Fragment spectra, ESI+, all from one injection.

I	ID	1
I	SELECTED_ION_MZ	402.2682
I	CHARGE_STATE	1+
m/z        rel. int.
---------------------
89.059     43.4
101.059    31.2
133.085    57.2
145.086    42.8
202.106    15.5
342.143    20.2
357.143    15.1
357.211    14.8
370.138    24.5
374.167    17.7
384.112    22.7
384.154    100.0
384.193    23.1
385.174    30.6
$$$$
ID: Tentative composition C17H40NO9+. Observed at 162 s.

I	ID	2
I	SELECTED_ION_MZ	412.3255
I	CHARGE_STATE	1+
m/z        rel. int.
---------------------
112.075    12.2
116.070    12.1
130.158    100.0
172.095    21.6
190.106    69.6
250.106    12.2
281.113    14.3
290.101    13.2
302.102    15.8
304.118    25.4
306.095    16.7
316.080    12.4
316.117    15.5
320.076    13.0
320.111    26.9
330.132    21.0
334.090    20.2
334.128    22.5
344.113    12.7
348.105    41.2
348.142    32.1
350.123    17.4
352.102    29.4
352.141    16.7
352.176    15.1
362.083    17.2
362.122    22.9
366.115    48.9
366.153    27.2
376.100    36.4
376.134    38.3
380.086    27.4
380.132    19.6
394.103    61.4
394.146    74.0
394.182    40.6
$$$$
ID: Fragments with one fitting formula: 172.095 C8H14NO3+, 130.158 C8H20N+, 116.070 C5H10NO2+, 112.075 C6H10NO+. Observed at 159 s.

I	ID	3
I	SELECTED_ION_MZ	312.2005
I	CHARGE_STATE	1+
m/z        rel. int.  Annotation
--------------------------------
89.059     12.1       C4H9O2+
103.038    3.2
117.054    100.0      C5H9O3+
118.057    3.4
121.085    2.8
131.070    3.2
133.085    26.0       C6H13O3+
140.070    2.4
161.080    10.9       C7H13O4+
167.069    3.6
179.091    2.6
200.127    2.2
207.122    8.0        C9H19O5+
208.096    2.0
223.116    3.1
234.110    2.1
235.115    3.2
248.125    2.3
252.121    2.7
262.106    2.4
266.137    6.8
267.142    34.6       C11H23O7+ loss of C2H7N
268.146    3.0
280.079    2.3
280.114    4.1
281.115    2.1
294.097    6.5
294.132    5.9
294.170    3.2
294.206    3.6
295.130    2.6
$$$$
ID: C13H30NO7+; most likely C13H26O7 as [M+NH4]+. No structure assigned. Observed at 180 s.
Structure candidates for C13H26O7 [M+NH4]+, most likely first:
CCOCCOCCOCCOCCOCC(=O)OC (0.08)
CCOC(=O)CCOCCOCCOCCOCCO (0.07)
none of these (0.85)

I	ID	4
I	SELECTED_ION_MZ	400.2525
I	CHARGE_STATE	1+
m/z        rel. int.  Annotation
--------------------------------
73.028     2.9
87.043     100.0      C4H7O2+
88.047     3.0
89.059     12.6       C4H9O2+
95.048     3.0
128.070    3.0
130.085    3.2
131.070    17.2       C6H11O3+
133.085    16.1       C6H13O3+
139.037    3.1
157.085    9.0        C8H13O3+
175.095    71.2       C8H15O4+
177.111    5.9        C8H17O4+
183.148    4.7
189.090    3.0
190.106    9.6        C8H16NO4+
239.148    16.6       C10H23O6+
263.148    18.7
280.116    3.2
281.158    3.1
308.110    3.7
308.204    4.9        C14H30NO6+ loss of C3H8O3
322.128    4.2
326.160    3.0
340.172    3.6
355.124    4.6
356.157    3.5
357.181    3.2
364.169    4.0
368.090    3.8
368.133    4.9
373.134    4.3
382.139    8.4
382.188    9.3
383.123    4.9
383.158    4.3
$$$$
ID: C17H38NO9+; most likely C17H34O9 as [M+NH4]+. No structure assigned. Observed at 171 s.

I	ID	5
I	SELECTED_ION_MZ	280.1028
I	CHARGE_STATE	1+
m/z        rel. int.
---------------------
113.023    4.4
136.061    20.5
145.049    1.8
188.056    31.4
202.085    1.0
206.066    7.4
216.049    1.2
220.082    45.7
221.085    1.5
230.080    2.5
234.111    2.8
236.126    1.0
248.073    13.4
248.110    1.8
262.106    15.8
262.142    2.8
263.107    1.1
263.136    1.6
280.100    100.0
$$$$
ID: Losses from the precursor: C2H4O2 to 220.082. Fragments with one fitting formula: 136.061 C5H6N5+, 113.023 C5H5O3+. Ranked ion formulas (unconfirmed): C11H14N5O4+, score 0.22. Observed at 173 s.

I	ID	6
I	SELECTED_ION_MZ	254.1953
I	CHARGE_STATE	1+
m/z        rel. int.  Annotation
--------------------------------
59.049     8.2        C3H7O+
89.059     21.0       C4H9O2+
103.074    50.0       C5H11O2+
117.054    4.6        C5H9O3+
133.085    27.5       C6H13O3+
147.101    12.8
165.112    5.4        C7H17O4+ loss of C4H11NO
166.086    6.3
176.070    6.4
177.112    5.6        C8H17O4+ loss of C3H11NO
180.065    7.1
180.101    9.5
182.080    16.5
192.157    5.3        C9H22NO3+ loss of C2H6O2
194.080    17.6
194.116    9.4
195.114    6.0
196.096    4.8
204.066    5.9
208.096    22.0
208.132    8.9
209.137    100.0      C9H21O5+ loss of C2H7N
210.112    7.7
212.128    7.3
218.081    6.0
218.117    6.3
222.038    6.6
222.074    36.2
222.112    9.7
226.087    6.0
226.107    13.0
236.055    7.2
236.090    43.2
236.126    27.5
236.160    12.3
237.123    11.4
$$$$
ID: C11H28NO5+; most likely C11H24O5 as [M+NH4]+. No structure assigned. Observed at 152 s.

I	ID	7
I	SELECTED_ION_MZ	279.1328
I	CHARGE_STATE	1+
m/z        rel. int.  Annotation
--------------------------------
147.091    76.8       C9H11N2+
219.113    1.6
229.096    4.5        C13H13N2O2+ loss of CH6O2
233.129    2.8
234.111    2.5
235.143    4.9        C13H19N2O2+ loss of CO2
247.106    7.8        C13H15N2O3+ loss of CH4O
247.140    1.8
261.091    1.8
261.122    14.4       C14H17N2O3+ loss of H2O
261.157    3.0
262.106    2.5
279.133    100.0      precursor
$$$$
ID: [M+H]+ of C14H18N2O4; a weak lead is alpha-ribazole, Cc1cc2ncn(C3OC(CO)C(O)C3O)c2cc1C or something close to it. Class: Nucleoside and nucleotide analogues. Observed at 167 s.
Structure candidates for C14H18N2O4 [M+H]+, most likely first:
alpha-ribazole, Cc1cc2ncn(C3OC(CO)C(O)C3O)c2cc1C (0.48)
none of these (0.52)

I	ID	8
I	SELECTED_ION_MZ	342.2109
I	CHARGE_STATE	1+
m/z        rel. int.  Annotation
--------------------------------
87.043     16.6       C4H7O2+
89.059     57.4       C4H9O2+
103.038    100.0      C4H7O3+
131.070    36.0       C6H11O3+
133.085    58.5       C6H13O3+
147.064    21.7       C6H11O4+
154.085    5.4        C8H12NO2+
163.096    19.1       C7H15O4+
165.111    9.3        C7H17O4+
175.096    30.4       C8H15O4+
177.111    31.3       C8H17O4+
191.091    12.2
195.123    6.7
207.122    6.7        C9H19O5+
235.116    5.7
251.147    23.2       C11H23O6+ loss of C3H9NO2
264.084    5.9
264.122    5.2
269.158    18.3       C11H25O7+ loss of C3H7NO
278.101    7.6
278.138    5.9
279.142    11.0       C12H23O7+ loss of C2H9NO
282.096    9.5
283.128    5.5
296.111    7.6
297.153    53.0       C12H25O8+ loss of C2H7N
298.158    5.4
306.096    6.5
306.133    7.8
310.087    7.4
310.130    5.4
311.124    5.2
324.107    19.5
324.143    20.6
324.180    9.9
325.141    8.9
$$$$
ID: [M+NH4]+ of C14H28O8; a weak lead is CCOC(=O)COCCOCCOCCOCCOCCO or something close to it. Observed at 160 s.
Structure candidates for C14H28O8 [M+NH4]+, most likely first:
CCOC(=O)COCCOCCOCCOCCOCCO (0.42)
none of these (0.58)

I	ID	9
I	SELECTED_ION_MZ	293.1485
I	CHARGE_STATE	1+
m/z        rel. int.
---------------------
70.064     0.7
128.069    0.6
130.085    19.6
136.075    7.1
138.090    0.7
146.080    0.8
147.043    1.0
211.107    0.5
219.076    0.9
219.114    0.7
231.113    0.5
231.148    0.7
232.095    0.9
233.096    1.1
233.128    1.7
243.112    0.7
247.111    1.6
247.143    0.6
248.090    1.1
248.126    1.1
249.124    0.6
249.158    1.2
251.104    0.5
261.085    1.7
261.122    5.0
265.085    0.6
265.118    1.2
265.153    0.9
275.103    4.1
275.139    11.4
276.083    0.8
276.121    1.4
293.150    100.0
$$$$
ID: Losses from the precursor: CH4O to 261.122. Fragments with one fitting formula: 136.075 C8H10NO+, 130.085 C6H12NO2+. Observed at 170 s.

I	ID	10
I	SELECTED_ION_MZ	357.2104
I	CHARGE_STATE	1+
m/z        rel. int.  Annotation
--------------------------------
79.920     4.1
83.049     6.0        C5H7O+
87.044     4.6        C4H7O2+
89.059     63.2       C4H9O2+
99.043     4.1        C5H7O2+
101.059    13.4       C5H9O2+
117.054    19.1       C5H9O3+
124.087    11.1
133.085    100.0      C6H13O3+
145.085    27.7       C7H13O3+
146.059    3.7
151.096    5.0        C6H15O4+
167.081    4.2
178.086    8.6
184.108    12.5
224.091    44.6
225.094    28.5
229.186    4.7
242.155    3.7
245.093    4.0
254.103    5.5
282.134    12.6
283.135    9.3
283.167    6.7
293.120    4.1
297.132    18.5
298.091    4.9
307.127    4.0
313.117    3.8
321.235    5.1
325.146    6.1
329.077    11.7
329.149    6.4
339.164    19.7
339.246    11.2
357.207    99.4       precursor
$$$$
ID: C15H33O9+; most likely C15H32O9 as [M+H]+. No structure assigned. Observed at 166 s.
Structure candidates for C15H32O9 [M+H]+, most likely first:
OCCOCCOCC(COCCOCCO)OCCOCCO (0.20)
1,3-bis[2-[2-(2-hydroxyethoxy)ethoxy]ethoxy]propan-2-ol, OCCOCCOCCOCC(O)COCCOCCOCCO (0.10)
OCCOCCOCCOCCOCCOCCOCC(O)CO (0.08)
COC(O)COCCOCCOCCOCCOCCOCCO (0.06)
COCC(O)COC(COCCOCCO)COCCOCCO (0.04)
none of these (0.52)

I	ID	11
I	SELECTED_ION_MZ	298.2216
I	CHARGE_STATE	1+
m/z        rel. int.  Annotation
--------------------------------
59.049     11.3       C3H7O+
89.059     34.3       C4H9O2+
103.075    78.0       C5H11O2+
115.074    5.7        C6H11O2+
117.054    10.1       C5H9O3+
133.085    60.9       C6H13O3+
147.101    38.3       C7H15O3+
154.121    6.6        C9H16NO+
165.112    6.6        C7H17O4+
177.112    13.8
196.096    6.7
206.080    6.2
209.136    7.0
220.096    12.1
224.091    10.1
225.087    6.0
231.169    37.8
234.110    11.0
238.105    13.9
248.089    11.5
252.121    14.4
253.120    7.9
253.163    100.0      C11H25O6+ loss of C2H7N
262.105    7.0
266.063    14.0
266.102    17.0
267.098    9.5
280.080    21.8
280.115    37.9
280.153    20.3
280.189    52.8
280.921    6.4
281.114    11.6
281.148    11.2
281.190    7.7
284.133    5.8
$$$$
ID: C13H32NO6+; most likely C13H28O6 as [M+NH4]+. No structure assigned. Observed at 179 s.

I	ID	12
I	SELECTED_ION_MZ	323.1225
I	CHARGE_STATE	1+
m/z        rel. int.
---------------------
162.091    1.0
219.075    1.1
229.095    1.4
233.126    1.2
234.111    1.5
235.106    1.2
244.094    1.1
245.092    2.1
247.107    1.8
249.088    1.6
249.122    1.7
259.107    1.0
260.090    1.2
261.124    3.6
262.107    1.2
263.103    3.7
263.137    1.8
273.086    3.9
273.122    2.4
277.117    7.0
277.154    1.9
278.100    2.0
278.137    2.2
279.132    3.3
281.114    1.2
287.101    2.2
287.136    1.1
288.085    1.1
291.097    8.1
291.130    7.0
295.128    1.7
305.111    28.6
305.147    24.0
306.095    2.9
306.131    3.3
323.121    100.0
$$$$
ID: Tentative composition C15H19N2O6+. Observed at 159 s.

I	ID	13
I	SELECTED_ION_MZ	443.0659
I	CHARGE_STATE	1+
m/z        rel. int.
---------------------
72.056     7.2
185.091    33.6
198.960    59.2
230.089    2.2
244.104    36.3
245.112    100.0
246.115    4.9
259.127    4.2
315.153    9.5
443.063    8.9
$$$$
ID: Ranked ion formulas (unconfirmed): C18H20ClN2O7S+, score 0.49. Observed at 164 s.

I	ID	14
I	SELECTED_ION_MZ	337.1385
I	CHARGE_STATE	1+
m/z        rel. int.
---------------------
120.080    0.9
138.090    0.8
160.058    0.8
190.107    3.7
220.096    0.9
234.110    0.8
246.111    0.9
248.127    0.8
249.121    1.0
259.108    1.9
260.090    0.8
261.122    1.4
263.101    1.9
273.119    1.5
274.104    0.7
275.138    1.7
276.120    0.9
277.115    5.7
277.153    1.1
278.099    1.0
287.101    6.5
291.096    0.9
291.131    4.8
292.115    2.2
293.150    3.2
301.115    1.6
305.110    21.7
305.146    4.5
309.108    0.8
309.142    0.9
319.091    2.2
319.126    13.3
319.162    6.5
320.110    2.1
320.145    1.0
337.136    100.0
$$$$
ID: Tentative composition C16H21N2O6+. Observed at 171 s.

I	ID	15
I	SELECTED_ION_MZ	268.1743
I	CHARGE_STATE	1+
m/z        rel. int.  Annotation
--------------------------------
87.044     4.3        C4H7O2+
89.059     6.1        C4H9O2+
103.074    4.9        C5H11O2+
117.054    100.0      C5H9O3+
135.065    4.6        C5H11O4+
163.095    18.6       C7H15O4+
190.086    5.1
191.090    6.7        C8H15O5+ loss of C3H11NO
194.080    6.1
194.117    7.1
204.064    6.4
204.101    5.6
208.058    7.5
208.095    10.7
208.131    10.2
209.128    5.4
218.081    6.8
222.074    7.6
222.111    12.5
222.148    4.8
223.116    60.5       C9H19O6+ loss of C2H7N
224.126    6.1
226.107    5.8
232.096    5.3
236.053    7.2
236.090    30.4
237.087    7.6
240.065    4.2
241.085    5.6
250.071    14.3
250.105    49.4
250.140    12.1
250.179    6.4
251.103    17.1
251.134    7.1
252.122    4.5
$$$$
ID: C11H26NO6+; most likely C11H22O6 as [M+NH4]+. No structure assigned. A better scan would help confirm this. Observed at 154 s.

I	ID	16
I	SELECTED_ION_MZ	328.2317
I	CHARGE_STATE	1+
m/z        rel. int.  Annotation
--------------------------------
89.059     75.6       C4H9O2+
90.062     2.8
107.070    4.8        C4H11O3+
133.085    100.0      C6H13O3+
134.088    5.9
151.096    3.7
177.111    32.2       C8H17O4+
178.114    2.4
184.132    2.2
195.122    10.7       C8H19O5+
239.148    9.7        C10H23O6+ loss of C4H11NO
283.174    87.8       C12H27O7+ loss of C2H7N
284.177    8.9
$$$$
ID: [M+NH4]+ of C14H30O7; best candidate, uncertain: CCOCCOCCOCCOCCOCCOCCO. Observed at 156 s.
Structure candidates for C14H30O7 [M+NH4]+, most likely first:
CCOCCOCCOCCOCCOCCOCCO (0.62)
none of these (0.38)

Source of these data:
Source given for the study: environmental samples
Mass spectrometer: LTQ Orbitrap Elite
Sample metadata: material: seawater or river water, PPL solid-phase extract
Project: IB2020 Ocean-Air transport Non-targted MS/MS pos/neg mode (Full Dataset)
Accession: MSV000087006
